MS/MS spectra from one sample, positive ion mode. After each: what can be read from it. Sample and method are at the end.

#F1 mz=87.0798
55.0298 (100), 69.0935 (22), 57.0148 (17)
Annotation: Ion formula probably C5H11O+. A better scan would help confirm this. Some main peaks are unassigned, so the spectrum may be mixed. RT = 815 s

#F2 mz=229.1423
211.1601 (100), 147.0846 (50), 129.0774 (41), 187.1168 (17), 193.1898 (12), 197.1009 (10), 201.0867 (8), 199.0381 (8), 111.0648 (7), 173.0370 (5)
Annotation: Ion formula probably C12H21O4+. A better scan would help confirm this. Some main peaks are unassigned, so the spectrum may be mixed. RT = 813 s

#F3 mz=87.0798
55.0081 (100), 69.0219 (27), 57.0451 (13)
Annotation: The ion is C5H11O+. A better scan would help confirm this. Some main peaks are unassigned, so the spectrum may be mixed. RT = 820 s

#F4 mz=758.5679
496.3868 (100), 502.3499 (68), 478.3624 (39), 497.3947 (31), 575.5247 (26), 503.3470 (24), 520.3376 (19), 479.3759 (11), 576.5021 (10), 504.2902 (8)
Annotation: Ion formula probably C42H81NO8P+. A better scan would help confirm this. Confidence 0.85. RT = 817 s.
Annotated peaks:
- m/z 576.5021 C36H66NO4+
- m/z 520.3376 C26H51NO7P+
- m/z 503.3470 C27H52O6P+
- m/z 502.3499 C23H53NO8P+
- m/z 497.3947 C26H58O6P+
- m/z 479.3759 C29H51O5+
- m/z 478.3624 C25H53NO5P+

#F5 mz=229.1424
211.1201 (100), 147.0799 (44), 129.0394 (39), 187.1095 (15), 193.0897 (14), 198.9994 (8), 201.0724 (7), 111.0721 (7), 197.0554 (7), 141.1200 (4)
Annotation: Ion formula probably C12H21O4+. A better scan would help confirm this. Some main peaks are unassigned, so the spectrum may be mixed. RT = 819 s

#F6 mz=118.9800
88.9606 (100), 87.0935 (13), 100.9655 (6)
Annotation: Reads as inorganic or metal-containing ion. A better scan would help confirm this. Confidence 0.78. RT = 814 s

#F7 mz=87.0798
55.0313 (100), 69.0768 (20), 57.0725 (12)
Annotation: Ion formula probably C5H11O+. A better scan would help confirm this. Some main peaks are unassigned, so the spectrum may be mixed. RT = 813 s

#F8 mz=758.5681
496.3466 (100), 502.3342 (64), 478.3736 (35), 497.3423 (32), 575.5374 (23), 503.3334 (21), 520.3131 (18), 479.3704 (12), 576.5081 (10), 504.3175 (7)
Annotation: Ion formula probably C42H81NO8P+. A better scan would help confirm this. RT = 811 s

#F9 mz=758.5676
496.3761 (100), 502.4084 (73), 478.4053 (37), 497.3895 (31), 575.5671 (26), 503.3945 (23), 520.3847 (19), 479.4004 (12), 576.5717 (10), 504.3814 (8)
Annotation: Tentatively the lipid PC 34:2 (C42H80NO8P, [M+H]+). A better scan would help confirm this. Confidence 0.54. RT = 818 s.
Annotated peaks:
- m/z 504.3814 C27H55NO5P+
- m/z 496.3761 C25H55NO6P+
- m/z 478.4053 C26H57NO4P+

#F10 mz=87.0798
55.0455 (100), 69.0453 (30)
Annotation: Ion formula probably C5H11O+. A better scan would help confirm this. Some main peaks are unassigned, so the spectrum may be mixed. RT = 818 s

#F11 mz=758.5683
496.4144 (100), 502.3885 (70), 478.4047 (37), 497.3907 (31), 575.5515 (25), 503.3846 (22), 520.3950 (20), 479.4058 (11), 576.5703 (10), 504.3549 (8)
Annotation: Tentatively the lipid PC 34:2 (C42H80NO8P, [M+H]+). A better scan would help confirm this. Confidence 0.54. RT = 814 s.
Annotated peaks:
- m/z 576.5703 C38H74NO2+
- m/z 575.5515 C35H76O3P+
- m/z 503.3846 C28H56O5P+
- m/z 496.4144 C26H59NO5P+
- m/z 478.4047 C26H57NO4P+

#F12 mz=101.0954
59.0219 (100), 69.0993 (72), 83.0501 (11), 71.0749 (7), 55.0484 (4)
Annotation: Ion formula probably C6H13O+. A better scan would help confirm this. Some main peaks are unassigned, so the spectrum may be mixed. RT = 815 s

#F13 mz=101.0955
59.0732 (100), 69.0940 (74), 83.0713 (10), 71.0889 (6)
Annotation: Ion formula probably C6H13O+. Some main peaks are unassigned, so the spectrum may be mixed. RT = 813 s

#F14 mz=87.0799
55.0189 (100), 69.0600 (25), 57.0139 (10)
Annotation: Ion formula probably C5H11O+. Some main peaks are unassigned, so the spectrum may be mixed. RT = 817 s

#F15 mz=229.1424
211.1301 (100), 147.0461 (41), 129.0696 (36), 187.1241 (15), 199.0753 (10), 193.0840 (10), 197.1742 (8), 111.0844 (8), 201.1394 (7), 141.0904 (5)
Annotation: Ion formula probably C12H21O4+. A better scan would help confirm this. RT = 816 s

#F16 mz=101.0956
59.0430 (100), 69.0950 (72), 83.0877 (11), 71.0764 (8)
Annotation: Ion formula probably C6H13O+. Some main peaks are unassigned, so the spectrum may be mixed. RT = 811 s

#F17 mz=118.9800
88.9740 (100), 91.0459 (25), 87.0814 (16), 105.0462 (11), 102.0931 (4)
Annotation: Reads as inorganic or metal-containing ion. A better scan would help confirm this. Confidence 0.78. RT = 820 s

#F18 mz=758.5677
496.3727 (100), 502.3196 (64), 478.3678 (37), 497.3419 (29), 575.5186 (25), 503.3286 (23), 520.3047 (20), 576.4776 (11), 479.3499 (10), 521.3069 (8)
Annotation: Ion formula probably C42H81NO8P+. A better scan would help confirm this. Confidence 0.85. RT = 810 s.
Annotated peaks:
- m/z 520.3047 C25H47NO8P+
- m/z 497.3419 C28H50O5P+
- m/z 496.3727 C25H55NO6P+
- m/z 479.3499 C25H52O6P+
- m/z 478.3678 C25H53NO5P+

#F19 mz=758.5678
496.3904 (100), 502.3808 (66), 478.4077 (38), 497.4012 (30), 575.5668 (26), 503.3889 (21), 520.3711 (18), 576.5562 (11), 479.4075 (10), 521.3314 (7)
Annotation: Probably PC 34:2, C42H80NO8P, as [M+H]+. A better scan would help confirm this. Confidence 0.81. RT = 816 s.
Annotated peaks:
- m/z 520.3711 C27H55NO6P+
- m/z 503.3889 C28H56O5P+
- m/z 496.3904 C29H55NO3P+
- m/z 479.4075 C30H55O4+

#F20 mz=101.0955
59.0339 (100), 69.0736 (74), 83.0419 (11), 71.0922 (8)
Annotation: The ion is C6H13O+. A better scan would help confirm this. Some main peaks are unassigned, so the spectrum may be mixed. RT = 810 s

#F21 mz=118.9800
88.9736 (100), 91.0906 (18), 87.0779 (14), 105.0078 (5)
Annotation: Reads as inorganic or metal-containing ion. A better scan would help confirm this. Confidence 0.78. RT = 819 s

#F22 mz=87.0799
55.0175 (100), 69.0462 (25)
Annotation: Ion formula probably C5H11O+. A better scan would help confirm this. Some main peaks are unassigned, so the spectrum may be mixed. RT = 812 s

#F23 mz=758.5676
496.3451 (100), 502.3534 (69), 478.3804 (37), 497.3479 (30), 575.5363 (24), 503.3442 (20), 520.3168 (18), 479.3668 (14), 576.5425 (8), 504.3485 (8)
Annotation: Ion formula probably C42H81NO8P+. A better scan would help confirm this. Confidence 0.75. RT = 813 s.
Annotated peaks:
- m/z 502.3534 C23H53NO8P+
- m/z 479.3668 C29H52O3P+

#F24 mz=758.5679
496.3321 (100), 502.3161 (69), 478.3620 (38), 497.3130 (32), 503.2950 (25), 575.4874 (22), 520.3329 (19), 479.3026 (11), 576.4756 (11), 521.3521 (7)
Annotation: Ion formula probably C42H81NO8P+. A better scan would help confirm this. RT = 819 s

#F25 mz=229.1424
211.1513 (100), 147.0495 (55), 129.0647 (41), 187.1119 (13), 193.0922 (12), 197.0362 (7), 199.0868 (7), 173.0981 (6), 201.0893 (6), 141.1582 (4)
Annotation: Ion formula probably C12H21O4+. A better scan would help confirm this. Some main peaks are unassigned, so the spectrum may be mixed. RT = 810 s

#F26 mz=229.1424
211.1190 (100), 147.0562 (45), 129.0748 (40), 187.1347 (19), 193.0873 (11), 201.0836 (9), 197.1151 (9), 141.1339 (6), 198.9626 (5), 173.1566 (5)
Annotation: Ion formula probably C12H21O4+. A better scan would help confirm this. Some main peaks are unassigned, so the spectrum may be mixed. RT = 812 s

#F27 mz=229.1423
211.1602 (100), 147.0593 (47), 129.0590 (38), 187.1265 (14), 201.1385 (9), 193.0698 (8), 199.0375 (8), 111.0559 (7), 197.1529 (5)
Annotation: Ion formula probably C12H21O4+. A better scan would help confirm this. Some main peaks are unassigned, so the spectrum may be mixed. RT = 818 s

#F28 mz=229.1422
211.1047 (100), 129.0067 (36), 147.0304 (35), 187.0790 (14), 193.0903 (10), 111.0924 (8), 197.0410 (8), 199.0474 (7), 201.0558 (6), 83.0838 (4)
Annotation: Ion formula probably C12H21O4+. A better scan would help confirm this. Some main peaks are unassigned, so the spectrum may be mixed. RT = 815 s

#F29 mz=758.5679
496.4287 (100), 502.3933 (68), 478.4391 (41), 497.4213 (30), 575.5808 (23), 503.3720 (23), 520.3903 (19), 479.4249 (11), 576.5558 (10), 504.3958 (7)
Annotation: Ion formula probably C42H81NO8P+. A better scan would help confirm this. Confidence 0.76. RT = 812 s.
Annotated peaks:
- m/z 576.5558 C41H70N+
- m/z 575.5808 C39H75O2+
- m/z 497.4213 C30H57O5+
- m/z 478.4391 C27H61NO3P+

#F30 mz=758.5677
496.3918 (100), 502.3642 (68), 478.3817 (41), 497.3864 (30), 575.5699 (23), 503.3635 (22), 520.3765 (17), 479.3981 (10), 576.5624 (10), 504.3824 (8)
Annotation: Ion formula probably C42H81NO8P+. A better scan would help confirm this. Confidence 0.76. RT = 820 s.
Annotated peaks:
- m/z 520.3765 C27H55NO6P+
- m/z 504.3824 C27H55NO5P+
- m/z 502.3642 C27H53NO5P+
- m/z 496.3918 C29H55NO3P+

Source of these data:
Organism or sample type: Homo sapiens
Acquired on: LTQ Orbitrap Velos (Thermo Scientific)
Study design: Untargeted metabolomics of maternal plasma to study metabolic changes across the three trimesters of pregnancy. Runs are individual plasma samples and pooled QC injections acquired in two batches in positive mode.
Material: maternal plasma
Study: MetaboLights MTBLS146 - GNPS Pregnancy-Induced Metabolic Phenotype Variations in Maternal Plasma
